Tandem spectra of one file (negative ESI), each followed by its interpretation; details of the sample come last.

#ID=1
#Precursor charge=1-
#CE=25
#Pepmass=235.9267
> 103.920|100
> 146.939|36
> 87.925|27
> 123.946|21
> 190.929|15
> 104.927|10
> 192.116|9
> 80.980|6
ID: Reads as inorganic or metal-containing ion. Observed at 754 s.

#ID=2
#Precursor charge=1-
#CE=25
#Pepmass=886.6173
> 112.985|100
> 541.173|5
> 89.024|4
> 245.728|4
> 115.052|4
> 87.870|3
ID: Best ion formula, uncertain: C46H90NNaO11P-. Another ion of the same compound would help confirm this. Observed at 754 s.

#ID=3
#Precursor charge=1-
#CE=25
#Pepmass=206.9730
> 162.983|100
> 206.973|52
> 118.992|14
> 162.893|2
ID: Reads as inorganic or metal-containing ion. Observed at 754 s.

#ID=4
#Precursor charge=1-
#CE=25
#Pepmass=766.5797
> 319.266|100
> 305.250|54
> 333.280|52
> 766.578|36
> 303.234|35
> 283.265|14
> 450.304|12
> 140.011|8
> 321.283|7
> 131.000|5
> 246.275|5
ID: Likely formula C44H82NO7P ([M-H]-, ion C44H81NO7P-). Likely class: Glycerophospholipids. Observed at 754 s.
Assigned peaks: 140.011: C2H7NO4P-; 283.265: C18H35O2-; 303.234: C20H31O2-; 305.250: C20H33O2-; 319.266: C21H35O2-; 333.280: C22H37O2-; 766.578: C44H81NO7P- (precursor)

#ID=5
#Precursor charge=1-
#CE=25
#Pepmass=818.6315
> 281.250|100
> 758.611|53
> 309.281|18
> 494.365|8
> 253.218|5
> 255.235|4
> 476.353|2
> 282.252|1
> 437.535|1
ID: A weak lead: PC O-36:1, C44H88NO7P, [M+HCOO]-. Observed at 755 s.
Assigned peaks: 253.218: C16H29O2-; 281.250: C18H33O2-; 309.281: C20H37O2-; 758.611: C43H85NO7P- loss of C2H4O2

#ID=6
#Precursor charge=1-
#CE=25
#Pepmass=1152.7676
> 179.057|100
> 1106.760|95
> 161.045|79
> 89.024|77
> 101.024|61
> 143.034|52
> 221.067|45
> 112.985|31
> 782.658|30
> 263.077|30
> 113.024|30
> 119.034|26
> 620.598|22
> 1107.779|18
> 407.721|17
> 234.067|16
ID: Ion formula C59H110NO20-; adduct and structure open. Another ion of the same compound would help confirm this. Observed at 755 s.

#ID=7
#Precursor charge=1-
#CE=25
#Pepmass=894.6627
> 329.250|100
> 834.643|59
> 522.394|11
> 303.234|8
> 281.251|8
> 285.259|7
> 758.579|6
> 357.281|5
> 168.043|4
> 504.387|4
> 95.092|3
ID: A weak lead: PC O-42:5, C50H92NO7P, [M+HCOO]-. Observed at 755 s.
Assigned peaks: 168.043: C4H11NO4P-; 285.259: C21H33-; 303.234: C20H31O2-; 329.250: C22H33O2-; 357.281: C24H37O2-; 522.394: C27H57NO6P-; 834.643: C49H89NO7P- loss of C2H4O2

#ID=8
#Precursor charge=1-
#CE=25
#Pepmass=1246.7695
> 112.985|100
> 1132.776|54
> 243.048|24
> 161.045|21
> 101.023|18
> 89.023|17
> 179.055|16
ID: Best ion formula, uncertain: C62H111F3NO20-. Likely class: Sphingolipids. Another ion of the same compound would help confirm this. Observed at 755 s.
Assigned peaks: 112.985: C2F3O2-; 179.055: C10H7F2N-•

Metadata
Organism or sample type: Homo sapiens
Instrument: ABI Sciex 6600 TripleTOF
Sample metadata: material: Cultured cells; genotype: wild type; strain: PLC/PRF/5 (PLC) hepatocellular carcinoma cell line; chromatography: HILIC; ACQUITY UPLC BEH Amide (100 x 2.1mm,1.7um)
Data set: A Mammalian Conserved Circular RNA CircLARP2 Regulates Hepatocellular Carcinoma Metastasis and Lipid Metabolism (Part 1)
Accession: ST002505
